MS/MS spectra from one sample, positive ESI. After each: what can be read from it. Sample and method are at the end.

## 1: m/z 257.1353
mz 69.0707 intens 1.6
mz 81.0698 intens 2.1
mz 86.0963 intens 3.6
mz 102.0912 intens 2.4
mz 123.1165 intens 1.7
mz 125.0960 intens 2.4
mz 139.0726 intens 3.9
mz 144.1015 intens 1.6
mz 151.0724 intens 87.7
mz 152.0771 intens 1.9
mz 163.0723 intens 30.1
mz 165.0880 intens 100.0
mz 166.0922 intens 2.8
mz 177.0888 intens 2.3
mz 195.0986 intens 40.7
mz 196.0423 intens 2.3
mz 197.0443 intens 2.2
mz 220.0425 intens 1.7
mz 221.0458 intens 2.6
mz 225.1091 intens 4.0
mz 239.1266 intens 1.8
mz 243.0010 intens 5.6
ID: Best ion formula, uncertain: C9H17N6O3+. Estimated probability 0.64. Retention 3.1 min.
Candidates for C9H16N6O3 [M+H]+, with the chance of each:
COCNc1nc(NCC=O)nc(NCOC)n1 (11%)
N-[4,6-bis(methoxymethylamino)-1,3,5-triazin-2-yl]acetamide, COCNc1nc(NCOC)nc(NC(C)=O)n1 (5%)
not listed (84%)
Fragment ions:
163.0723 C6H7N6+ loss of C3H10O3
165.0880 C6H9N6+ loss of C3H8O3
195.0986 C7H11N6O+ loss of C2H6O2

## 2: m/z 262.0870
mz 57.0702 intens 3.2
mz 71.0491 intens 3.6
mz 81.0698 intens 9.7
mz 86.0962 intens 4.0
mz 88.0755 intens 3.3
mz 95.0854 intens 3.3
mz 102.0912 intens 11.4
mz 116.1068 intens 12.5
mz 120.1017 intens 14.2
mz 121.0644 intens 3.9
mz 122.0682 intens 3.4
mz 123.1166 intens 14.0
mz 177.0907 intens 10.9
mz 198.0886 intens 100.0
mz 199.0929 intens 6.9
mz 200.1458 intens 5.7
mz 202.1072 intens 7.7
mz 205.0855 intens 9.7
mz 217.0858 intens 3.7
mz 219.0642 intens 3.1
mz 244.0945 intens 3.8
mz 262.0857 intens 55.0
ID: Likely formula C12H17NO2S ([M+Na]+, ion C12H17NNaO2S+). Another ion of the same compound would help confirm this. Estimated probability 0.89. Retention 3.0 min.
Fragment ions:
81.0698 C6H9+
86.0962 C5H12N+
102.0912 C5H12NO+
116.1068 C6H14NO+
120.1017 C5H14NO2+
123.1166 C9H15+
177.0907 C11H13O2+ loss of CH4NNaS
198.0886 C11H13NNaO+ loss of CH4OS
262.0857 C12H17NNaO2S+ precursor

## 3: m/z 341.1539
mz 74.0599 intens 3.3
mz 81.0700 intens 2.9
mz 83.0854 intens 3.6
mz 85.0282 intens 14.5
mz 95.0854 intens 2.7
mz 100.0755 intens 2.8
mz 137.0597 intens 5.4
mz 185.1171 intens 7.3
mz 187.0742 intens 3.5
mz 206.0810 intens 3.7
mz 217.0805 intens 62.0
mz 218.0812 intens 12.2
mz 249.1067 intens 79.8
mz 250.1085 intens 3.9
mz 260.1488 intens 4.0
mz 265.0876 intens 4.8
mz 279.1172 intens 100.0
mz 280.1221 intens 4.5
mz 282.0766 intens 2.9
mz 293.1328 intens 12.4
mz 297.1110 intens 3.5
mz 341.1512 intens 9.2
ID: Likely formula C11H22N6O5 ([M+Na]+, ion C11H22N6NaO5+). Estimated probability 0.74. Retention 3.2 min.
Candidates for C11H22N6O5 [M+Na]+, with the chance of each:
COCNc1nc(N(CO)COC)nc(N(CO)COC)n1 (20%)
COCN(CO)c1nc(NCO)nc(N(COC)COC)n1 (17%)
not listed (63%)
Fragment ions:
85.0282 C4H5O2+
249.1067 C8H14N6NaO2+ loss of C3H8O3
279.1172 C9H16N6NaO3+ loss of C2H6O2
293.1328 C10H18N6NaO3+ loss of CH4O2
341.1512 C11H22N6NaO5+ precursor

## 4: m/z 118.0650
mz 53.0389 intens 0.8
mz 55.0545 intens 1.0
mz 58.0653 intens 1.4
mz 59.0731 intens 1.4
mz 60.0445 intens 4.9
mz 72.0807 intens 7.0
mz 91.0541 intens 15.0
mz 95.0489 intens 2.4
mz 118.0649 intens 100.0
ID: Best ion formula, uncertain: C8H8N+. Likely class: Benzene and substituted derivatives. Estimated probability 0.75. Retention 3.1 min.
Fragment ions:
53.0389 C4H5+ loss of C4H3N
91.0541 C7H7+ loss of HCN
118.0649 C8H8N+ precursor

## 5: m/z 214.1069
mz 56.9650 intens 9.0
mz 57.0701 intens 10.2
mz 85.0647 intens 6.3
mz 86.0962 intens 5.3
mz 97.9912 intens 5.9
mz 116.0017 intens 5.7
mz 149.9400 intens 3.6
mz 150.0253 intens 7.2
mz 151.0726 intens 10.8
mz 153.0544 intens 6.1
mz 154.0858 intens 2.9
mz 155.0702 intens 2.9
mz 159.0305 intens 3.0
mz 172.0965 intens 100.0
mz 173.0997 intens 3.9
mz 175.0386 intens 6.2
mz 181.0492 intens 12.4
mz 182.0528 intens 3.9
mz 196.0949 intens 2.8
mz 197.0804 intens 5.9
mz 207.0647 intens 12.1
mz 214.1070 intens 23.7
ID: Likely formula C10H15NO4 ([M+H]+, ion C10H16NO4+). A better scan would help confirm this. Estimated probability 0.80. Retention 3.1 min.
Fragment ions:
57.0701 C4H9+
85.0647 C5H9O+
86.0962 C5H12N+
153.0544 C8H9O3+ loss of C2H7NO
172.0965 C8H14NO3+ loss of C2H2O
197.0804 C10H13O4+ loss of NH3
214.1070 C10H16NO4+ precursor

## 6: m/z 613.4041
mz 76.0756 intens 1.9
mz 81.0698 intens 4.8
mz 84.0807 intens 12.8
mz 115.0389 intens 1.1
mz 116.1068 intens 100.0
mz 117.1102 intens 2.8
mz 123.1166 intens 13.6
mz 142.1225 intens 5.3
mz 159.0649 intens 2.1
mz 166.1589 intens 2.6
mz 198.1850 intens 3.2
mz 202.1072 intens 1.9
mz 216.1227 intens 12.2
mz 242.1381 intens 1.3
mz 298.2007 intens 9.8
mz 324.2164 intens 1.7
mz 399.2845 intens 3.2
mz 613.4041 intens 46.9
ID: Likely formula C32H56N2O9 ([M+H]+, ion C32H57N2O9+). Estimated probability 0.78. Retention 3.1 min.
Fragment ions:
81.0698 C6H9+
84.0807 C5H10N+
116.1068 C6H14NO+
123.1166 C9H15+
142.1225 C8H16NO+
216.1227 C10H18NO4+
298.2007 C16H28NO4+
613.4041 C32H57N2O9+ precursor

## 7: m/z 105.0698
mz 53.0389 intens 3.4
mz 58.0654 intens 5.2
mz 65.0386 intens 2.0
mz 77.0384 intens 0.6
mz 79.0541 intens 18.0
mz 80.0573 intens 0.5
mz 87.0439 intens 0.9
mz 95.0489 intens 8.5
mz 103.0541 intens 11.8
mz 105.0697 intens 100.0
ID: Ion formula C8H9+; adduct and structure open. Retention 3.2 min.

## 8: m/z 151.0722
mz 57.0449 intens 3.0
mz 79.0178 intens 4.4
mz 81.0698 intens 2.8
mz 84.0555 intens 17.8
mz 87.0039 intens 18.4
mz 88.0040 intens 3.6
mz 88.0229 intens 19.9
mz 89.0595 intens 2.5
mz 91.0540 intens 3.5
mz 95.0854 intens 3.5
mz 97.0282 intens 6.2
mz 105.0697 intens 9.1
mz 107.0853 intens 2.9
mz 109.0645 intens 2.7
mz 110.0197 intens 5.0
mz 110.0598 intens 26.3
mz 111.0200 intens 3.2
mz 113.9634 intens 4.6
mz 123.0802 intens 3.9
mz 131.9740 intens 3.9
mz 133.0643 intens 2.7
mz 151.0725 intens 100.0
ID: Low-mass fragments fit 110.0598 C6H8NO+, 109.0645 C7H9O+, 95.0854 C7H11+, 89.0595 C4H9O2+, 84.0555 C3H6N3+, 81.0698 C6H9+, 79.0178 C5H3O+, 57.0449 C2H5N2+. Retention 3.1 min.

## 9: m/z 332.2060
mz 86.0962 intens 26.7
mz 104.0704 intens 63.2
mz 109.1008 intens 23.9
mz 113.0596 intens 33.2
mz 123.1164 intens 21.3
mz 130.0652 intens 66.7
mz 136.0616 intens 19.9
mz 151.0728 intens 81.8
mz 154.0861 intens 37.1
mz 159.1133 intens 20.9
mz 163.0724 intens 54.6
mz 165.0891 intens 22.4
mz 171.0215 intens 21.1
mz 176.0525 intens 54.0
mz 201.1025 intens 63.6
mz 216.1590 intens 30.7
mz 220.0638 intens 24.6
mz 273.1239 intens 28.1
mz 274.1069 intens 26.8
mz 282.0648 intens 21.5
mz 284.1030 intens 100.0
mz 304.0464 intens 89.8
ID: Best ion formula, uncertain: C16H30NO6+. A better scan would help confirm this. Much of the strong signal is not assigned to this ion. Retention 3.1 min.

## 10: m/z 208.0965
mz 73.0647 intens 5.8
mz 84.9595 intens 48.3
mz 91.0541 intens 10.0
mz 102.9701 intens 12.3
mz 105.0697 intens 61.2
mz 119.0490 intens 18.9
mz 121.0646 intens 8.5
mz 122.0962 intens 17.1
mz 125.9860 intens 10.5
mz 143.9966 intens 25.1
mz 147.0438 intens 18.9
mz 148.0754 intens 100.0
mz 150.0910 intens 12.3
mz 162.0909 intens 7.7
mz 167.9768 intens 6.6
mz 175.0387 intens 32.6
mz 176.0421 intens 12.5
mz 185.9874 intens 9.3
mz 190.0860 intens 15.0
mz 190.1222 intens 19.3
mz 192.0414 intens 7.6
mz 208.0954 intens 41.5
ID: Likely formula C11H13NO3 ([M+H]+, ion C11H14NO3+). Estimated probability 0.79. Retention 3.1 min.
Fragment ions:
73.0647 C4H9O+
91.0541 C7H7+
105.0697 C8H9+
119.0490 C8H7O+ loss of C3H7NO2
121.0646 C8H9O+ loss of C3H5NO2
122.0962 C8H12N+ loss of C3H2O3
147.0438 C9H7O2+ loss of C2H7NO
148.0754 C9H10NO+ loss of C2H4O2
150.0910 C9H12NO+ loss of C2H2O2
162.0909 C10H12NO+ loss of CH2O2
190.0860 C11H12NO2+ loss of H2O
208.0954 C11H14NO3+ precursor

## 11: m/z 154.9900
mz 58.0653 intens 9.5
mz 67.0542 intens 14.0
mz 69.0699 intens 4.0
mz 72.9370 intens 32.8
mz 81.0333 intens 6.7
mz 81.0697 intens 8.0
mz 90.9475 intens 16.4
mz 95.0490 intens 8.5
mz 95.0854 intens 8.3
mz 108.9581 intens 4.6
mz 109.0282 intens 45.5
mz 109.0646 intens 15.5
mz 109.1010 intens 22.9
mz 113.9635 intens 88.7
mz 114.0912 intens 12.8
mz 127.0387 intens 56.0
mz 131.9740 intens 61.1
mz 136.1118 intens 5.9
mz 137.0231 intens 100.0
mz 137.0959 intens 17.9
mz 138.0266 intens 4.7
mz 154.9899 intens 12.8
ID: Probably not a sample metabolite as such: iron adduct ion, FeC4H7N2O+. Estimated probability 0.93. Retention 3.0 min.

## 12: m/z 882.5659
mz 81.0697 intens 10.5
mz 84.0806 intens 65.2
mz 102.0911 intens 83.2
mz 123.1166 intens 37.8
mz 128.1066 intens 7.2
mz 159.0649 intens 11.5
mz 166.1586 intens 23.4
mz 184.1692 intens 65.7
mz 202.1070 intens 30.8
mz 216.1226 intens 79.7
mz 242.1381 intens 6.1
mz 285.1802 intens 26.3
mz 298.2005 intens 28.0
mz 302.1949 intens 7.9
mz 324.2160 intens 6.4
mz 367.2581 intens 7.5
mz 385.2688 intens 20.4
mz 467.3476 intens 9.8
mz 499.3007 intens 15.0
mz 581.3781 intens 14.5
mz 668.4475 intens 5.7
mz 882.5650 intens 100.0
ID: Low-mass fragments fit 166.1586 C11H20N+, 159.0649 C7H11O4+, 128.1066 C7H14NO+, 123.1166 C9H15+, 102.0911 C5H12NO+, 84.0806 C5H10N+, 81.0697 C6H9+. Often a marker: 84.0806 (lysine or pipecolate immonium); isomers are possible. Retention 3.1 min.

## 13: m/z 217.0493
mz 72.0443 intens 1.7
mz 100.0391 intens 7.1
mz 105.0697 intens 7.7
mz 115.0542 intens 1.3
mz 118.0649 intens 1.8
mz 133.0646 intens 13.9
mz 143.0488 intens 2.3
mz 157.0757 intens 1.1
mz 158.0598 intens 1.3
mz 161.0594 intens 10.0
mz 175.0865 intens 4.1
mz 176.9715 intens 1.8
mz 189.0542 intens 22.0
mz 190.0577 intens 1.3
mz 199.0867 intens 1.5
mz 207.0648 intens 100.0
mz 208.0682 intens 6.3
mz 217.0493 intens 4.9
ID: Ion formula C12H9O4+; adduct and structure open. Much of the strong signal is not assigned to this ion. Retention 3.0 min.

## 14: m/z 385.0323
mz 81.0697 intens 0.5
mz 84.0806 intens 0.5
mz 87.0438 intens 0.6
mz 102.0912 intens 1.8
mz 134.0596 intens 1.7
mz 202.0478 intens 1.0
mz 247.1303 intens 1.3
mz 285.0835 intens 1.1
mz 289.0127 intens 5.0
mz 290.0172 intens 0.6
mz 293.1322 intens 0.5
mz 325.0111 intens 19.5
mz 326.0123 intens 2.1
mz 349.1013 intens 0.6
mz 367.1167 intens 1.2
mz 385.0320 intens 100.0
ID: Best ion formula, uncertain: C14H16Cl2N2NaO5+. Another ion of the same compound would help confirm this. Estimated probability 0.70. Retention 3.1 min.
Fragment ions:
102.0912 C5H12NO+
134.0596 C8H8NO+
285.0835 C13H14N2NaO4+ loss of CH2Cl2O
289.0127 C11H11Cl2N2O3+ loss of C3H5NaO2
325.0111 C12H12Cl2N2NaO3+ loss of C2H4O2
385.0320 C14H16Cl2N2NaO5+ precursor

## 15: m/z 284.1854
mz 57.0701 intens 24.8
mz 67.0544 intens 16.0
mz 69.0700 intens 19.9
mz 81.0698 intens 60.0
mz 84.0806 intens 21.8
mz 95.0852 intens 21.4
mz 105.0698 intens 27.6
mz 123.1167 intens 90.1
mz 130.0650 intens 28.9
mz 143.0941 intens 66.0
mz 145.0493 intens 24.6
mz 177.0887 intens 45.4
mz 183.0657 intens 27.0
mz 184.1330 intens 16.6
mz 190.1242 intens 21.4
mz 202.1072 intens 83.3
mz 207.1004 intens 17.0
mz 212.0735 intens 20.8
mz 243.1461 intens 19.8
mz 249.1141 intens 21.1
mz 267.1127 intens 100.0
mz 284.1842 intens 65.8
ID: Best ion formula, uncertain: C15H26NO4+. A better scan would help confirm this. Estimated probability 0.81. Retention 3.2 min.
Fragment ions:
57.0701 C4H9+
67.0544 C5H7+
69.0700 C5H9+
81.0698 C6H9+
84.0806 C5H10N+
95.0852 C7H11+
105.0698 C8H9+
123.1167 C9H15+
130.0650 C9H8N+
145.0493 C6H9O4+
183.0657 C9H11O4+
184.1330 C10H18NO2+
202.1072 C9H16NO4+ loss of C6H10
207.1004 C12H15O3+ loss of C3H11NO
284.1842 C15H26NO4+ precursor

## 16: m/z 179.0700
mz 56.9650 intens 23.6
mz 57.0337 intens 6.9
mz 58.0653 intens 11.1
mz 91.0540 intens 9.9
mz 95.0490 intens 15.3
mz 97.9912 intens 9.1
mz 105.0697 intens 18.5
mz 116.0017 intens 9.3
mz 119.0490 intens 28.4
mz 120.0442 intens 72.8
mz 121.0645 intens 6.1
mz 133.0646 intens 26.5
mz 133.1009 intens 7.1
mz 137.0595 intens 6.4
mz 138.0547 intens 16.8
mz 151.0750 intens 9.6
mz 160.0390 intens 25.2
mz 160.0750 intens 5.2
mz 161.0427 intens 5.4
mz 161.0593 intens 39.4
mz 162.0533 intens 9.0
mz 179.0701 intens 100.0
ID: Likely formula C10H10O3 ([M+H]+, ion C10H11O3+). Retention 3.1 min.

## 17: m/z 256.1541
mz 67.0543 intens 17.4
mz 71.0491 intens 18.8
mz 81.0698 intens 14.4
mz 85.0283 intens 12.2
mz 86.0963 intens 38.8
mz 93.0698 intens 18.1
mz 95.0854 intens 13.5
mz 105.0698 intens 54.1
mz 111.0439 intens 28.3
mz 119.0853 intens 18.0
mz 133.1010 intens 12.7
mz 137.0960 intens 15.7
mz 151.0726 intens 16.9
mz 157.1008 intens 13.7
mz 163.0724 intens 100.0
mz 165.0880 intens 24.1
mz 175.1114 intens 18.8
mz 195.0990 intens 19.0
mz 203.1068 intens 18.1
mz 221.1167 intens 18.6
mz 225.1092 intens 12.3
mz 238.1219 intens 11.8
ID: Best ion formula, uncertain: C13H22NO4+. Estimated probability 0.63. Retention 3.2 min.
Fragment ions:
67.0543 C5H7+
71.0491 C4H7O+
81.0698 C6H9+
85.0283 C4H5O2+
86.0963 C5H12N+
93.0698 C7H9+
95.0854 C7H11+
105.0698 C8H9+
111.0439 C6H7O2+
119.0853 C9H11+
133.1010 C10H13+
137.0960 C9H13O+
157.1008 C12H13+ loss of CH9NO4
175.1114 C12H15O+ loss of CH7NO3
203.1068 C13H15O2+ loss of 2 H2O + NH3
221.1167 C13H17O3+ loss of H2O + NH3

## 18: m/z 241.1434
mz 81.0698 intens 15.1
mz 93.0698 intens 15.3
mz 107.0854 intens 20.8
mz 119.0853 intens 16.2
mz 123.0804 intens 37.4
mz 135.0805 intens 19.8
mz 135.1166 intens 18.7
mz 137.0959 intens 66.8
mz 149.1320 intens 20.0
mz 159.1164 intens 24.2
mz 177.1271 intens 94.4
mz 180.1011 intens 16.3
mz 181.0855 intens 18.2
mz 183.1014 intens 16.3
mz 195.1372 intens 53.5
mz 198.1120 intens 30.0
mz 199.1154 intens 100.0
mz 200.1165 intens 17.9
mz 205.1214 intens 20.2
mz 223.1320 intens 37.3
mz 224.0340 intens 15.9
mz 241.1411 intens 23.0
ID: Likely formula C13H20O4 ([M+H]+, ion C13H21O4+). Estimated probability 0.96. Retention 3.2 min.
Fragment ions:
81.0698 C6H9+
93.0698 C7H9+
107.0854 C8H11+
119.0853 C9H11+
123.0804 C8H11O+
135.0805 C9H11O+
135.1166 C10H15+
137.0959 C9H13O+
149.1320 C11H17+ loss of C2H4O4
159.1164 C12H15+ loss of CH6O4
177.1271 C12H17O+ loss of CH2O2 + H2O
181.0855 C10H13O3+ loss of C3H8O
183.1014 C10H15O3+ loss of C3H6O
195.1372 C12H19O2+ loss of CH2O2
205.1214 C13H17O2+ loss of 2 H2O
223.1320 C13H19O3+ loss of H2O
241.1411 C13H21O4+ precursor

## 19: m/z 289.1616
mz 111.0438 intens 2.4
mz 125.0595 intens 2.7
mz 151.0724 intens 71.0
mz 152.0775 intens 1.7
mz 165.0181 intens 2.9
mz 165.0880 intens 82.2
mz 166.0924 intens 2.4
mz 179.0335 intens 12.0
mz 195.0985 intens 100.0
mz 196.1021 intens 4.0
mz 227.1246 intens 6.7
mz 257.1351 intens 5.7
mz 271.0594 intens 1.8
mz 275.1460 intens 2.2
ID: Tentatively COCN(CO)c1nc(N)nc(N(COC)COC)n1 (C10H20N6O4, [M+H]+). Likely class: Organooxygen compounds. Estimated probability 0.50. Retention 3.1 min.
Candidates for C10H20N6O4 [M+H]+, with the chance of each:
COCN(CO)c1nc(N)nc(N(COC)COC)n1 (50%)
COCNc1nc(NCOC)nc(N(CO)COC)n1 (13%)
not listed (37%)
Fragment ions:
195.0985 C7H11N6O+ loss of C3H10O3
227.1246 C8H15N6O2+ loss of C2H6O2
257.1351 C9H17N6O3+ loss of CH4O

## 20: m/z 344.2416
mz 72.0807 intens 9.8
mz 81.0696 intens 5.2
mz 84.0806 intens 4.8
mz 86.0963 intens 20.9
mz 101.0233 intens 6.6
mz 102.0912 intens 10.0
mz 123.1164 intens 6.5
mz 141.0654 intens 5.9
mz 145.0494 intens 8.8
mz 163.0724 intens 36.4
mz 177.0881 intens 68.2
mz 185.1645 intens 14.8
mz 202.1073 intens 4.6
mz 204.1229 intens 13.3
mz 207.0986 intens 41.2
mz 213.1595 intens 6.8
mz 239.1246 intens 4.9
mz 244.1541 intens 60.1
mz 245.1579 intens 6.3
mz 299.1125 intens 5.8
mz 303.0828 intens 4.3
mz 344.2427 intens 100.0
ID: Ion formula C18H34NO5+; adduct and structure open. A better scan would help confirm this. Retention 3.2 min.

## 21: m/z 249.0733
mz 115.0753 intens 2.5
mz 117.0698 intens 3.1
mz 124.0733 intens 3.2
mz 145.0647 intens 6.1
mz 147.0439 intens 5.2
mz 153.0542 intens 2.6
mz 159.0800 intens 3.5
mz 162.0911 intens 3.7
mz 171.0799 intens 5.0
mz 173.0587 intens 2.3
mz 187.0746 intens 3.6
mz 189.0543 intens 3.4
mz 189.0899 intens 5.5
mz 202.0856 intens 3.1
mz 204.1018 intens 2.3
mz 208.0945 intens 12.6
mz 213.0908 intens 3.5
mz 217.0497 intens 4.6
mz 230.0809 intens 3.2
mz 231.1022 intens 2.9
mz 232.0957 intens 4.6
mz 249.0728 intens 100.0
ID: Ion formula C11H14NaO5+; adduct and structure open. Another ion of the same compound would help confirm this. Retention 3.2 min.

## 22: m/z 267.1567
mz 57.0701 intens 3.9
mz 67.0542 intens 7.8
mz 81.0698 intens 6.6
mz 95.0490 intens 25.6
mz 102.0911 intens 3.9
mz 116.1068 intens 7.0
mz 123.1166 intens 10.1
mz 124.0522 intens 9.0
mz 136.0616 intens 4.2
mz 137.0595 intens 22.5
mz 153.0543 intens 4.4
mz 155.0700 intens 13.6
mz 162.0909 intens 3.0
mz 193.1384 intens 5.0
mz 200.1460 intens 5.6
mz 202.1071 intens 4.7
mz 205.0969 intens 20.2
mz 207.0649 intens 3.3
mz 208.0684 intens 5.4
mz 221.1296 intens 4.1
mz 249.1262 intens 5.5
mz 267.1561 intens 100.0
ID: Likely formula C13H24O4 ([M+Na]+, ion C13H24NaO4+). Another ion of the same compound would help confirm this. Estimated probability 0.70. Retention 3.1 min.
Fragment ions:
57.0701 C4H9+
67.0542 C5H7+
81.0698 C6H9+
95.0490 C6H7O+
123.1166 C9H15+
124.0522 C7H8O2+•
137.0595 C8H9O2+
155.0700 C8H11O3+
267.1561 C13H24NaO4+ precursor

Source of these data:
Source: Alternaria
Mass spectrometer: Q Exactive
Extract: ethyl acetate
Method: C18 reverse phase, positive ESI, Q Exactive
Time: 3 weeks
Material: fungal culture extract
Data set: Chemical and Genetic Fungal Diversity
Accession: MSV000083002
